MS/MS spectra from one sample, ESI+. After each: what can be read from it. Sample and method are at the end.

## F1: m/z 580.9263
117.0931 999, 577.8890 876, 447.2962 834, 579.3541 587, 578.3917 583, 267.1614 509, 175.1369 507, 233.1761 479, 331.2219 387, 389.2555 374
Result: By mass alone: 117.0931 C6H13O2+. RT = 8.2 min

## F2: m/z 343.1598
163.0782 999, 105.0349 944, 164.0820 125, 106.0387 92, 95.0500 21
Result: Candidate ion formulas, none certain: C18H23N4OS+ 0.37. RT = 8.2 min

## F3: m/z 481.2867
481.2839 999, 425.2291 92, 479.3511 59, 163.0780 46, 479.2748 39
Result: Best ion formula, uncertain: C32H37N2O2+. This scan alone may not settle the call. RT = 8.3 min

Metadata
Organism or sample type: Homo sapiens
Mass spectrometer: maXis
Preparation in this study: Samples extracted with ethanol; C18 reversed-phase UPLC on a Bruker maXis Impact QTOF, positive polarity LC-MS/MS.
Method: C18 RP-UPLC maXis Impact positive mode
Material: oral cavity swab
Clinical group: healthy late preterm infant
